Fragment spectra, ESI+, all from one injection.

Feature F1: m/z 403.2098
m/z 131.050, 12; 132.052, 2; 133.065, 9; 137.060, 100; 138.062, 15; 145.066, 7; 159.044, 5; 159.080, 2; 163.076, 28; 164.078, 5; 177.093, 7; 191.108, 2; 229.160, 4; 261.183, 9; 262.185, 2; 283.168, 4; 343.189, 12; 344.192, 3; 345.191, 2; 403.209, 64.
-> Likely Diacetoxy-6-gingerdiol, CCCCCC(CC(CCc1ccc(O)c(OC)c1)OC(C)=O)OC(C)=O or a close isomer (C21H32O6, [M+Na]+). Class: Fatty Acyls. (p = 0.77). It comes off at 7.1 min.
Ranked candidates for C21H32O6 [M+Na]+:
- Diacetoxy-6-gingerdiol, CCCCCC(CC(CCc1ccc(O)c(OC)c1)OC(C)=O)OC(C)=O: 0.77
- not listed: 0.23
Fragment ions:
- 131.050 C9H7O+
- 133.065 C9H9O+
- 137.060 C8H9O2+
- 145.066 C10H9O+
- 159.044 C10H7O2+
- 163.076 C10H11O2+
- 343.189 C19H28NaO4+ (C2H4O2 lost)
- 403.209 C21H32NaO6+ precursor

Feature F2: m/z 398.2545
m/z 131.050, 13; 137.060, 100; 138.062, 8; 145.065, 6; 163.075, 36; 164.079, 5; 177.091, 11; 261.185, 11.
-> Tentatively Diacetoxy-6-gingerdiol, CCCCCC(CC(CCc1ccc(O)c(OC)c1)OC(C)=O)OC(C)=O or a related isomer (C21H32O6, [M+NH4]+). (p = 0.65). It comes off at 7.1 min.
Ranked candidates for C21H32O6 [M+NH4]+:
- Diacetoxy-6-gingerdiol, CCCCCC(CC(CCc1ccc(O)c(OC)c1)OC(C)=O)OC(C)=O: 0.65
- not listed: 0.35
Fragment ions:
- 131.050 C9H7O+
- 137.060 C8H9O2+
- 145.065 C10H9O+
- 163.075 C10H11O2+
- 177.091 C11H13O2+
- 261.185 C17H25O2+

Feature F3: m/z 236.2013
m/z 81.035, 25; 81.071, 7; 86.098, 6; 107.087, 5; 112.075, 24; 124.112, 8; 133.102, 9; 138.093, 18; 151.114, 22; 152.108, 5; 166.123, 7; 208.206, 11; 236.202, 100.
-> The ion is C15H26NO+. (p = 0.99). It comes off at 7.1 min.
Fragment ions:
- 81.071 C6H9+
- 107.087 C8H11+
- 112.075 C6H10NO+
- 124.112 C8H14N+
- 133.102 C10H13+
- 152.108 C9H14NO+ (C6H12 lost)
- 166.123 C10H16NO+ (C5H10 lost)
- 208.206 C14H26N+ (CO lost)
- 236.202 C15H26NO+ precursor

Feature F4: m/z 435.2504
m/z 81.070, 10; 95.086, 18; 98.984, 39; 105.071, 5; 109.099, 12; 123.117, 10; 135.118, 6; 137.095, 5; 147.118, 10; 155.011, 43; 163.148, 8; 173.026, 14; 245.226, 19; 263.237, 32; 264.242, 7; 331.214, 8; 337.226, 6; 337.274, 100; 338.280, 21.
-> Tentatively the lipid LPA 18:2 (C21H39O7P, [M+H]+). (p = 0.57). It comes off at 7.1 min.
Fragment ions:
- 81.070 C6H9+
- 95.086 C7H11+
- 98.984 H4O4P+
- 105.071 C8H9+
- 123.117 C9H15+
- 135.118 C10H15+
- 137.095 C9H13O+
- 147.118 C11H15+
- 155.011 C3H8O5P+
- 163.148 C12H19+
- 245.226 C18H29+
- 263.237 C18H31O+
- 337.274 C21H37O3+ (H3PO4 lost)

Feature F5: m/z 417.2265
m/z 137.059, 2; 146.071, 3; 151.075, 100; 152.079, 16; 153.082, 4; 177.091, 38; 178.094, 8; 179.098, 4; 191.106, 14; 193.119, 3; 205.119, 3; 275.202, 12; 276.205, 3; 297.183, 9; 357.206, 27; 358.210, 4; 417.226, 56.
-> Likely CCCCCC(CC(CCc1ccc(OC)c(OC)c1)OC(C)=O)OC(C)=O or a close isomer (C22H34O6, [M+Na]+). Class: Fatty Acyls. (p = 0.72). It comes off at 7.5 min.
Ranked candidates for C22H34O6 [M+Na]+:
- CCCCCC(CC(CCc1ccc(OC)c(OC)c1)OC(C)=O)OC(C)=O: 0.72
- not listed: 0.28
Fragment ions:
- 151.075 C9H11O2+
- 177.091 C11H13O2+
- 191.106 C12H15O2+
- 275.202 C18H27O2+
- 417.226 C22H34NaO6+ precursor

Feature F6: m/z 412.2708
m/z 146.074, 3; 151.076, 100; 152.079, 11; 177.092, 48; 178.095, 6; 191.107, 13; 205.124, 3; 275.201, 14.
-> Likely CCCCCC(CC(CCc1ccc(OC)c(OC)c1)OC(C)=O)OC(C)=O or a close isomer (C22H34O6, [M+NH4]+). (p = 0.76). It comes off at 7.5 min.
Ranked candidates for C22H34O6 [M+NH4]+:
- CCCCCC(CC(CCc1ccc(OC)c(OC)c1)OC(C)=O)OC(C)=O: 0.76
- not listed: 0.24
Fragment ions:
- 151.076 C9H11O2+
- 177.092 C11H13O2+
- 191.107 C12H15O2+
- 275.201 C18H27O2+

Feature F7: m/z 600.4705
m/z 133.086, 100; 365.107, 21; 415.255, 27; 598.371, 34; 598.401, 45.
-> Tentatively Polidocanol, CCCCCCCCCCCCOCCOCCOCCOCCOCCOCCOCCOCCOCCO or a related isomer (C30H62O10, [M+NH4]+). (p = 0.68). It comes off at 7.7 min.
Ranked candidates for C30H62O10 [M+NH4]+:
- Polidocanol, CCCCCCCCCCCCOCCOCCOCCOCCOCCOCCOCCOCCOCCO: 0.68
- CCCCCCOCCOCCOCCOCCOCCOCCOCCOCCOCCOCCCCCC: 0.05
- CCCCCCCCOCCOCCOCCOCCOCCOCCOCCOCCOCCOCCCC: 0.05
- CCCCCCCOCCOCCOCCOCCOCCOCCOCCOCCOCCOCCCCC: 0.03
- not listed: 0.19
Fragment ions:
- 133.086 C6H13O3+
- 415.255 C18H39O10+

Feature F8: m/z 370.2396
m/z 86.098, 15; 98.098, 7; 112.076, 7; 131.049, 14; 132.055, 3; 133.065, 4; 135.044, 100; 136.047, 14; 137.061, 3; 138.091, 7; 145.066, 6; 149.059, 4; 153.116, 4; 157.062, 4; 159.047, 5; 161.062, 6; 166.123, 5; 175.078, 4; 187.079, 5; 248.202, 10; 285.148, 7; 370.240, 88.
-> Tentatively O=C(C=CCCCCCCC=Cc1ccc2c(c1)OCO2)N1CCCCC1 (C23H31NO3, [M+H]+). Class: Benzodioxoles. (p = 0.59). It comes off at 7.8 min.
Ranked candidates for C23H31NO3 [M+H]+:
- O=C(C=CCCCCCCC=Cc1ccc2c(c1)OCO2)N1CCCCC1: 0.59
- not listed: 0.41
Fragment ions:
- 86.098 C5H12N+
- 98.098 C6H12N+
- 112.076 C6H10NO+
- 131.049 C9H7O+
- 135.044 C8H7O2+
- 138.091 C8H12NO+
- 145.066 C10H9O+
- 149.059 C9H9O2+
- 166.123 C10H16NO+
- 248.202 C16H26NO+
- 285.148 C18H21O3+ (C5H11N lost)
- 370.240 C23H32NO3+ precursor

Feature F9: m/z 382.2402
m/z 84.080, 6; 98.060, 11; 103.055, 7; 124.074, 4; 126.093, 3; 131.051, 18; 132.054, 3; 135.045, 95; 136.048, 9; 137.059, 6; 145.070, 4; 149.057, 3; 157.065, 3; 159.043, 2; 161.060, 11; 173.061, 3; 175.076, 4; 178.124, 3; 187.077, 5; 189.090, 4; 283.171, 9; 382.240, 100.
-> Tentatively O=C(C=CC=CCCCCCCC=Cc1ccc2c(c1)OCO2)N1CCCC1 or a related isomer (C24H31NO3, [M+H]+). Class: Benzodioxoles. (p = 0.60). It comes off at 7.9 min.
Ranked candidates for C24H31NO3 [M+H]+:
- O=C(C=CC=CCCCCCCC=Cc1ccc2c(c1)OCO2)N1CCCC1: 0.60
- CC(C)CNC(=O)C=CC=CCCCCC=CC=Cc1ccc2c(c1)OCO2 (in silico): 0.03
- not listed: 0.37
Fragment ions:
- 84.080 C5H10N+
- 98.060 C5H8NO+
- 103.055 C8H7+
- 124.074 C7H10NO+
- 131.051 C9H7O+
- 135.045 C8H7O2+
- 137.059 C8H9O2+
- 161.060 C10H9O2+
- 187.077 C12H11O2+
- 189.090 C12H13O2+
- 283.171 C19H23O2+ (C5H9NO lost)
- 382.240 C24H32NO3+ precursor

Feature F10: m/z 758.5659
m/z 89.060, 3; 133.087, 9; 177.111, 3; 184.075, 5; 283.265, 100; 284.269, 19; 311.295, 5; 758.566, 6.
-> Likely CCCCCCCCCCCCCCCC(=O)OCCOCCOCCOCCOCCOCCOCCOCCOCCOCCOCCO or a close isomer (C38H76O13, [M+NH4]+). (p = 0.72). It comes off at 8.8 min.
Ranked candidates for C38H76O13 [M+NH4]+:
- CCCCCCCCCCCCCCCC(=O)OCCOCCOCCOCCOCCOCCOCCOCCOCCOCCOCCO: 0.72
- not listed: 0.28
Fragment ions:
- 133.087 C6H13O3+
- 184.075 C12H10NO+
- 283.265 C18H35O2+
- 311.295 C20H39O2+
- 758.566 C38H80NO13+ precursor

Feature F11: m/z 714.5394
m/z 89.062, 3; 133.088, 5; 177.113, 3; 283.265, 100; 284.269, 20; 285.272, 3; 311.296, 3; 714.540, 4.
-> Likely CCCCCCCCCCCCCCCC(=O)OCCOCCOCCOCCOCCOCCOCCOCCOCCOCCO or a close isomer (C36H72O12, [M+NH4]+). Class: Fatty Acyls. (p = 0.74). It comes off at 8.8 min.
Ranked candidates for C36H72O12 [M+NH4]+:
- CCCCCCCCCCCCCCCC(=O)OCCOCCOCCOCCOCCOCCOCCOCCOCCOCCO: 0.74
- not listed: 0.26
Fragment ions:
- 283.265 C18H35O2+
- 714.540 C36H76NO12+ precursor

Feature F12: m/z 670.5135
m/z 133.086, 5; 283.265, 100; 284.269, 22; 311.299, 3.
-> Likely CCCCCCCCCCCCCCCC(=O)OCCOCCOCCOCCOCCOCCOCCOCCOCCO or a close isomer (C34H68O11, [M+NH4]+). Class: Fatty Acyls. (p = 0.71). It comes off at 8.9 min.
Ranked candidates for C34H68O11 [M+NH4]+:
- CCCCCCCCCCCCCCCC(=O)OCCOCCOCCOCCOCCOCCOCCOCCOCCO: 0.71
- not listed: 0.29
Fragment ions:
- 133.086 C6H13O3+
- 283.265 C18H35O2+

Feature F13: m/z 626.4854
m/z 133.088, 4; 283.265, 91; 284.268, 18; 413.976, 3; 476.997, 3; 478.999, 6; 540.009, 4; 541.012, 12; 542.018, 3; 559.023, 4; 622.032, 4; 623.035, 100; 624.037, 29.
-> The ion is C32H68NO10+. Much of the strong signal is not assigned to this ion. It comes off at 8.9 min.

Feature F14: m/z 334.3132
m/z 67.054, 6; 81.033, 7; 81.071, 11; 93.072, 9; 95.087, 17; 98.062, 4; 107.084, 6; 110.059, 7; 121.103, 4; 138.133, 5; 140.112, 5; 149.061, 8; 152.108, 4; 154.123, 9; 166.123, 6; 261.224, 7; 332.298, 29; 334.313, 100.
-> The ion is C22H40NO+. (p = 1.00). It comes off at 9.1 min.
Fragment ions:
- 67.054 C5H7+
- 81.033 C5H5O+
- 81.071 C6H9+
- 95.087 C7H11+
- 107.084 C8H11+
- 110.059 C6H8NO+
- 152.108 C9H14NO+
- 154.123 C9H16NO+
- 166.123 C10H16NO+
- 334.313 C22H40NO+ precursor

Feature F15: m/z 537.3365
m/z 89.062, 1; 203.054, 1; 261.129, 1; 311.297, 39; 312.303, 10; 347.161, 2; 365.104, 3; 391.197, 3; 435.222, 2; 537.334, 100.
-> Best ion formula, uncertain: C32H50KO4+. Another ion of the same compound would help confirm this. (p = 0.64). It comes off at 9.2 min.
Fragment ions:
- 311.297 C20H39O2+
- 537.334 C32H50KO4+ precursor

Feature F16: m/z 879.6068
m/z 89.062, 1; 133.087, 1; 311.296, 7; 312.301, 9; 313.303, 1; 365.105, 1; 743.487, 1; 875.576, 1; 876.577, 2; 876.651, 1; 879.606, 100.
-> C44H88NaO15+; most likely C44H88O15 as [M+Na]+. No structure assigned. Another ion of the same compound would help confirm this. (p = 0.83). It comes off at 9.4 min.
Fragment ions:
- 311.296 C20H39O2+
- 879.606 C44H88NaO15+ precursor

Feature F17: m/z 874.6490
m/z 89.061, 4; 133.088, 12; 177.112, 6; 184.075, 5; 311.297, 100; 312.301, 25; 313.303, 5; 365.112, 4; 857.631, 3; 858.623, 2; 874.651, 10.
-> C44H92NO15+; most likely C44H88O15 as [M+NH4]+. No structure assigned. (p = 0.87). It comes off at 9.4 min.
Ranked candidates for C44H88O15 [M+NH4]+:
- CCCCCCCCCCCCCCCCCC(=O)OCCOCCOCCOCCOCCOCCOCCOCCOCCOCCOCCOCCOCCO (in silico): 0.22
- not listed: 0.78
Fragment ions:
- 177.112 C8H17O4+
- 184.075 C12H10NO+
- 311.297 C20H39O2+
- 874.651 C44H92NO15+ precursor

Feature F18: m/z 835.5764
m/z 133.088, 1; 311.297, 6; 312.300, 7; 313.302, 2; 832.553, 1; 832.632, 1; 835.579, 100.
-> Tentatively CCCCCCCCCCCCCCCCCC(=O)OCCOCCOCCOCCOCCOCCOCCOCCOCCOCCOCCOCCO or a related isomer (C42H84O14, [M+Na]+). Another ion of the same compound would help confirm this. (p = 0.68). It comes off at 9.4 min.
Fragment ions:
- 311.297 C20H39O2+
- 835.579 C42H84NaO14+ precursor

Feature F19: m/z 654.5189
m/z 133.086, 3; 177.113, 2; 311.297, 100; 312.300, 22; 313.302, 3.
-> Likely CCCCCCCCCCCCCCCCCC(=O)OCCOCCOCCOCCOCCOCCOCCOCCO or a close isomer (C34H68O10, [M+NH4]+). Class: Fatty Acyls. (p = 0.74). It comes off at 9.5 min.
Ranked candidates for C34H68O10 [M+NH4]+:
- CCCCCCCCCCCCCCCCCC(=O)OCCOCCOCCOCCOCCOCCOCCOCCO: 0.74
- not listed: 0.26
Fragment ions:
- 311.297 C20H39O2+

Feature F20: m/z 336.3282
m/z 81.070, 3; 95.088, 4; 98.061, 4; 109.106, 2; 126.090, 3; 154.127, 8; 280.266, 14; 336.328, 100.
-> Tentatively the lipid FA 18:2 amide of isobutylamine (C22H41NO, [M+H]+). (p = 0.62). It comes off at 9.5 min.
Fragment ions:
- 81.070 C6H9+
- 98.061 C5H8NO+
- 126.090 C7H12NO+
- 280.266 C18H34NO+ (C4H8 lost)
- 336.328 C22H42NO+ precursor

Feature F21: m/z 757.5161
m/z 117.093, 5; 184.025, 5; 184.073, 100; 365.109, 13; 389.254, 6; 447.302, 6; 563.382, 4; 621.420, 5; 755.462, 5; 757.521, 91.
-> Best ion formula, uncertain: C41H75NO9P+. What was isolated is the M+1 isotope of that ion. (p = 0.64). It comes off at 9.9 min.

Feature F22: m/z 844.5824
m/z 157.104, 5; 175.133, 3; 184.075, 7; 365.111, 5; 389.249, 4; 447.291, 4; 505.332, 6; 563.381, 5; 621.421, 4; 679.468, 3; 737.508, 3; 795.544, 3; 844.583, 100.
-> Best ion formula, uncertain: C49H83NO8P+. A better scan would help confirm this. (p = 0.71). It comes off at 10.6 min.
Fragment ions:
- 175.133 C9H19O3+
- 389.249 C27H33O2+
- 737.508 C42H74O8P+
- 844.583 C49H83NO8P+ precursor

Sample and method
Source given for the study: food metagenome
Mass spectrometer: maXis
Study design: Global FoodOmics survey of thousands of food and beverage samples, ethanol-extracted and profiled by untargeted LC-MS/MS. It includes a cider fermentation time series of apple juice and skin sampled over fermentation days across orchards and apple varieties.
Extract: ethanol-water
Material: food
Method: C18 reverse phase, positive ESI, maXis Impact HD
Dataset: GFOP - Food - Plate1-26;28
Tags: Food, Global FoodOmics, GFOP, Beverage
